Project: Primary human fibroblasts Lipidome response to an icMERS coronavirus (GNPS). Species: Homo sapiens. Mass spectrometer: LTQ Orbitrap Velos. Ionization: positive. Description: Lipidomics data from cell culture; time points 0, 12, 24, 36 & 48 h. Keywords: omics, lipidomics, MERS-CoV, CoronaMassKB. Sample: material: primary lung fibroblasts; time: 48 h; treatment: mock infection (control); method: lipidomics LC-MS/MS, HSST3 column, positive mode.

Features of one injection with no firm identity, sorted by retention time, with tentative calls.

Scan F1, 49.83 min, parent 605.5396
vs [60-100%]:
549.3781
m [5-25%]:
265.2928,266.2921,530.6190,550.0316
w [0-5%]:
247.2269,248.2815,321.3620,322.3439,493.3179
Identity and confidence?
Ion formula probably C39H71O4+. The selected precursor is its M+2 isotope peak.

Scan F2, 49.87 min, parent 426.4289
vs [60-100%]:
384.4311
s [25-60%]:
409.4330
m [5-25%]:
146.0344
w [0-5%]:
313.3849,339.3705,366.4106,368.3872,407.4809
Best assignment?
The ion is C27H56NO2+. This scan alone may not settle the call.

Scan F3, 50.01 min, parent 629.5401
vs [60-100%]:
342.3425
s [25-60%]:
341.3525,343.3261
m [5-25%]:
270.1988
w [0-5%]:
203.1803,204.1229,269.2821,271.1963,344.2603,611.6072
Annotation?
Ion formula probably C41H71O4+. The selected precursor is its M+2 isotope peak.

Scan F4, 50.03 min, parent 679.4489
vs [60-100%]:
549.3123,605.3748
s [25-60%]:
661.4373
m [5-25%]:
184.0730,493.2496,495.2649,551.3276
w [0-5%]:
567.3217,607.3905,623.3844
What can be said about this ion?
Mass differences fit H2O to 661.4373. Formula: undetermined. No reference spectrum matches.

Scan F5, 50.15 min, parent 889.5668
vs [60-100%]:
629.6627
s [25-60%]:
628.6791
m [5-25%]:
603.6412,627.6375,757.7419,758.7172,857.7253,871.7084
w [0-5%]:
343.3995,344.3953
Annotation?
Ion formula probably C47H84O13P+. The selected precursor is its M+2 isotope peak.

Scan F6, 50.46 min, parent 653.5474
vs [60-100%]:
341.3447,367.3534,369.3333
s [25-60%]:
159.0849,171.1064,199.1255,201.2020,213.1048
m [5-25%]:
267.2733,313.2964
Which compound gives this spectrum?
The ion is C43H73O4+. This scan alone may not settle the call. Some main peaks are unassigned, so the spectrum may be mixed.

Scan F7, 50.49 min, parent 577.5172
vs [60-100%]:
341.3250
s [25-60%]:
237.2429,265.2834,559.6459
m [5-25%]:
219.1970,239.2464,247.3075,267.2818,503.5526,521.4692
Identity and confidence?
The ion is C37H69O4+. This scan alone may not settle the call. Some main peaks are unassigned, so the spectrum may be mixed.

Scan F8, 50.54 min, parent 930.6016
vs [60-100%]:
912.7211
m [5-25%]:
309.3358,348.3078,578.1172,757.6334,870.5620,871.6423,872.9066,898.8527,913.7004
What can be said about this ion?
Ion formula probably C49H89NO13P+. Another ion of the same compound would help confirm this. Some main peaks are unassigned, so the spectrum may be mixed.

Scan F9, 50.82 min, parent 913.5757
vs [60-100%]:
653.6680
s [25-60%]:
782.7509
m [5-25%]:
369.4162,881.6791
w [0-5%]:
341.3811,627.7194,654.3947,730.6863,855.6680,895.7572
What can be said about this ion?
The ion is C49H86O13P+. This scan alone may not settle the call. Some main peaks are unassigned, so the spectrum may be mixed.

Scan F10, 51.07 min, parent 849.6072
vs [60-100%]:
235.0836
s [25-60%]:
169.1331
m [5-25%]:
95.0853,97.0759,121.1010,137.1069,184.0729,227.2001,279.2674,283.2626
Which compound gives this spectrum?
Small ions: 137.1069 C8H13N2+, 121.1010 C9H13+, 97.0759 C5H9N2+, 95.0853 C7H11+. Formula: undetermined. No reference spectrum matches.

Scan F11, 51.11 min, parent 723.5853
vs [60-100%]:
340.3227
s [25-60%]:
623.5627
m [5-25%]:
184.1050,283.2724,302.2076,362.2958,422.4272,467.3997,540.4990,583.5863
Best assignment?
Ion formula probably C42H79N2O7+. This scan alone may not settle the call.

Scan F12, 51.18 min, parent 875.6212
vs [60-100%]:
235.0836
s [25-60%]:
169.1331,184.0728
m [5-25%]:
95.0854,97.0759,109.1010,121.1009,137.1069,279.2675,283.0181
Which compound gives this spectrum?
Small ions: 137.1069 C8H13N2+, 121.1009 C9H13+, 109.1010 C8H13+, 97.0759 C5H9N2+, 95.0854 C7H11+. Formula: undetermined. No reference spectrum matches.

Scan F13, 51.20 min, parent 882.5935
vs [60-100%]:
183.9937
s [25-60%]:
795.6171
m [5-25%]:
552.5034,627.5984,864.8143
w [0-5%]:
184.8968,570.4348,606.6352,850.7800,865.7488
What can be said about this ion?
Likely formula C52H84NO8P ([M+H]+, ion C52H85NO8P+). This scan alone may not settle the call. (p = 0.71)

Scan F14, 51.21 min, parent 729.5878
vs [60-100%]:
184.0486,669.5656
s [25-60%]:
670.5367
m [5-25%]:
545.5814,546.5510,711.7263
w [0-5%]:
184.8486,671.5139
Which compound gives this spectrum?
Likely formula C41H81N2O6P ([M+H]+, ion C41H82N2O6P+). This scan alone may not settle the call. (p = 0.71).
Peaks:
669.5656 C39H78N2O4P+
671.5139 C37H72N2O6P+

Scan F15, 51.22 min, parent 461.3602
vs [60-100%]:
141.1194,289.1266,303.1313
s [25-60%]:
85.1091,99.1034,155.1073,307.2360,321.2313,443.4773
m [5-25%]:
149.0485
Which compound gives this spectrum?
The ion is C29H49O4+. This scan alone may not settle the call. Some main peaks are unassigned, so the spectrum may be mixed.

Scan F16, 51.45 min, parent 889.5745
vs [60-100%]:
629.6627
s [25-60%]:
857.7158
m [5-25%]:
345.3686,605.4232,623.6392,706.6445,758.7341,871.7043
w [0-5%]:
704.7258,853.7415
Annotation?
Ion formula probably C47H86O13P+. This scan alone may not settle the call.

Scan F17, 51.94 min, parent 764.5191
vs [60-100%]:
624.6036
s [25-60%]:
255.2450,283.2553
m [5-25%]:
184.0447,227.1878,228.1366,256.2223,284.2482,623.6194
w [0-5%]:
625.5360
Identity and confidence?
Ion formula probably C43H75NO8P+. This scan alone may not settle the call. Some main peaks are unassigned, so the spectrum may be mixed.

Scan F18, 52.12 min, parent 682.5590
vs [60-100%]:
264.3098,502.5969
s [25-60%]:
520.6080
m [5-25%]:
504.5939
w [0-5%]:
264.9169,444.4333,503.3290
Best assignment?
The ion is C40H76NO7+. This scan alone may not settle the call. Some main peaks are unassigned, so the spectrum may be mixed.

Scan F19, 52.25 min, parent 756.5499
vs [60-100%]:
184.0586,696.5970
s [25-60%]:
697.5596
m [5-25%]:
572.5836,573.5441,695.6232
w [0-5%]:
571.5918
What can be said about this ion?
Ion formula probably C42H79NO8P+. This scan alone may not settle the call.

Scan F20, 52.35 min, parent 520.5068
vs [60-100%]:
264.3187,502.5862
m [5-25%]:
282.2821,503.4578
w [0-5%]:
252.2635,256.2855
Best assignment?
Ion formula probably C34H66NO2+. Some main peaks are unassigned, so the spectrum may be mixed.

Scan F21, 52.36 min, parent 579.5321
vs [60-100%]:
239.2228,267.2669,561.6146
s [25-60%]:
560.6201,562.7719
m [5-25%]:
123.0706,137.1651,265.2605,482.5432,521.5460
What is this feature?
The ion is C37H71O4+. This scan alone may not settle the call.

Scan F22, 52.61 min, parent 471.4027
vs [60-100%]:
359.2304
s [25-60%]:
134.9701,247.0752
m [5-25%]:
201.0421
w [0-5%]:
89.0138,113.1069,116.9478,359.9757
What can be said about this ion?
Ion formula probably C28H55O5+. This scan alone may not settle the call. Some main peaks are unassigned, so the spectrum may be mixed.

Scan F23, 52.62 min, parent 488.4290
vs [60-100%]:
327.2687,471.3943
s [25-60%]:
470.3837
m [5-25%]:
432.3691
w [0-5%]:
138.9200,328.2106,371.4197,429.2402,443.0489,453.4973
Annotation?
Ion formula probably C28H58NO5+. This scan alone may not settle the call. Some main peaks are unassigned, so the spectrum may be mixed.

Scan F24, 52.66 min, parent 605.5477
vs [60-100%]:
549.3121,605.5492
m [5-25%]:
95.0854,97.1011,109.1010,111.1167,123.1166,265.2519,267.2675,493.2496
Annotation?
Ion formula probably C39H73O4+.

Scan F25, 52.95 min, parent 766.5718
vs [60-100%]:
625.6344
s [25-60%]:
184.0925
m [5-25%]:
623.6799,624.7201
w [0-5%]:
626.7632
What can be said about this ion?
Ion formula probably C44H81NO7P+. This scan alone may not settle the call. Some main peaks are unassigned, so the spectrum may be mixed.

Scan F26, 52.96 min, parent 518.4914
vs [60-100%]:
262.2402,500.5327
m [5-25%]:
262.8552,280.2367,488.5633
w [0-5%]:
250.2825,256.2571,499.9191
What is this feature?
The ion is C34H64NO2+. This scan alone may not settle the call. Some main peaks are unassigned, so the spectrum may be mixed.

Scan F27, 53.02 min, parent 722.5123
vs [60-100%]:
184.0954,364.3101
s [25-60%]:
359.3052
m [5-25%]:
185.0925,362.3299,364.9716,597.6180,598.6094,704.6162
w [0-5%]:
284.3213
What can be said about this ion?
Tentative formulas, best first: C41H73NO7P+, score 0.12. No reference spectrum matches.

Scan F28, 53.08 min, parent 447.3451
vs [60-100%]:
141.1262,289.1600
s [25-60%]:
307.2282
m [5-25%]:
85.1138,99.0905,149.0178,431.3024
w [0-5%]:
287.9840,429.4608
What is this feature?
Likely formula C28H46O4 ([M+H]+, ion C28H47O4+). Some main peaks are unassigned, so the spectrum may be mixed.

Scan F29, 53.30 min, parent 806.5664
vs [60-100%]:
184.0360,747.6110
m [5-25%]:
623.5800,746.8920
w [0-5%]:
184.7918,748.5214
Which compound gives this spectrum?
Likely formula C46H80NO8P ([M+H]+, ion C46H81NO8P+). Likely class: Glycerophospholipids. (p = 0.71).
Peaks:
184.0360 C4H11NO5P+

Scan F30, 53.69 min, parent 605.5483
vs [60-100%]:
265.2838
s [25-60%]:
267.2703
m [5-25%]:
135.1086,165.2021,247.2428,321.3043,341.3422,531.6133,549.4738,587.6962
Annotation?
Ion formula probably C39H73O4+.

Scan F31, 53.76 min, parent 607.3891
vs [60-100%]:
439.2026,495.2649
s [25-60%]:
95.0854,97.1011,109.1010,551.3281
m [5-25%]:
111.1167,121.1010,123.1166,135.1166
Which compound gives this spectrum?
Likely formula C38H55O4P ([M+H]+, ion C38H56O4P+). (p = 0.80).
Ranked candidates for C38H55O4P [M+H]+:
0.15 CC(C)(C)c1ccc(OP(=O)(Oc2ccc(C(C)(C)C)cc2C(C)(C)C)Oc2ccc(C(C)(C)C)cc2C(C)(C)C)cc1 (in silico)
0.06 (2-tert-butylphenyl) bis(2,4-ditert-butylphenyl) phosphate, CC(C)(C)c1ccc(OP(=O)(Oc2ccccc2C(C)(C)C)Oc2ccc(C(C)(C)C)cc2C(C)(C)C)c(C(C)(C)C)c1
0.79 something else
Peaks:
95.0854 C7H11+
97.1011 C7H13+
109.1010 C8H13+
111.1167 C8H15+
121.1010 C9H13+
123.1166 C9H15+
135.1166 C10H15+
439.2026 C26H32O4P+
495.2649 C30H40O4P+
551.3281 C34H48O4P+

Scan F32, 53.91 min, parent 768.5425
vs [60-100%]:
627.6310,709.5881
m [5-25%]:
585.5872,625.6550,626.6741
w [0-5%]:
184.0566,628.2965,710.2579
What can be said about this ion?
The ion is C43H77NO8P+. The selected precursor is its M+2 isotope peak.

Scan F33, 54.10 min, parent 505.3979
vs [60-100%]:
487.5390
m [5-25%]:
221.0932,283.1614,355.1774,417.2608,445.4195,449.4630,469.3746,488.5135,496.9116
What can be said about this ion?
Ion formula probably C30H53N2O4+. This scan alone may not settle the call. Some main peaks are unassigned, so the spectrum may be mixed.

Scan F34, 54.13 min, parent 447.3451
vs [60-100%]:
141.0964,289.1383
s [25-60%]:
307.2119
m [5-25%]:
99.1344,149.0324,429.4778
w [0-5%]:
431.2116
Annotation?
Ion formula probably C28H47O4+. This scan alone may not settle the call. Some main peaks are unassigned, so the spectrum may be mixed.
